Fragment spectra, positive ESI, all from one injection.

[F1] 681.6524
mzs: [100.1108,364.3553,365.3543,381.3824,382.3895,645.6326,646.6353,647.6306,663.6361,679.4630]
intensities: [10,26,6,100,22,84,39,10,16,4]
ann: [null,"C24H46NO+","C23H45N2O+","C24H49N2O+",null,"C42H81N2O2+",null,null,"C42H83N2O3+",null]
Assignment: Tentatively CCCCCCC(O)CCCCCCCCCCC(=O)NCCCCCCNC(=O)CCCCCCCCCCC(O)CCCCCC or a related isomer (C42H84N2O4, [M+H]+). RT 9.7 min.
Ranked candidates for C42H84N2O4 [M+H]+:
CCCCCCC(O)CCCCCCCCCCC(=O)NCCCCCCNC(=O)CCCCCCCCCCC(O)CCCCCC 0.51
CCCCCCCCC(O)CCCCCCCCC(=O)NCCCCCCNC(=O)CCCCCCCCC(O)CCCCCCCC 0.04
not listed 0.45

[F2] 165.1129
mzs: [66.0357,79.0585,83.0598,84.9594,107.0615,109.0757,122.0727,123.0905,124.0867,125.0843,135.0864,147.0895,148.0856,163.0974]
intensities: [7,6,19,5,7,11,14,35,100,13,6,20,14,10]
ann: [null,null,"C4H7N2+",null,null,"C6H9N2+",null,null,"C6H10N3+",null,null,null,null,null]
Assignment: Ion formula probably C8H13N4+. This ion alone may not settle the call. RT 13.1 min.

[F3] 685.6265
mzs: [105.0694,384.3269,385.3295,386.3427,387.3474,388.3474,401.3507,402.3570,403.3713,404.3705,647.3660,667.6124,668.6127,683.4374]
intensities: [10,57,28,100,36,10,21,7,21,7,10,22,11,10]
ann: ["C8H9+","C26H42NO+",null,"C26H44NO+",null,null,"C26H45N2O+",null,null,null,null,"C44H79N2O2+",null,null]
Assignment: Ion formula probably C44H81N2O3+. RT 11.1 min.
Ranked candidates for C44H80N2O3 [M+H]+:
CCCCCCCCCCCCCCCCCC(=O)NCc1cccc(CNC(=O)CCCCCCCCCCC(O)CCCCCC)c1 0.26
not listed 0.74

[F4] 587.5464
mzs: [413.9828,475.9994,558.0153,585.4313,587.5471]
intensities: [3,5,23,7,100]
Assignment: Composition C36H72N2NaO2+; not identified further. This ion alone may not settle the call. RT 10.2 min.

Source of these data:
Acquired on: maXis
Study design: Untargeted metabolomics of a wide range of commercial cheeses from the Global FoodOmics project, extracted with ethanol. The design compares cheese types and styles, with blanks and standards as controls.
Sample metadata: method: C18 RP-UHPLC, positive, maXis Impact; run type: blank
Dataset: GFOP - Food - Plate7 cheese
Keywords: Global FoodOmics Food cheese untargeted
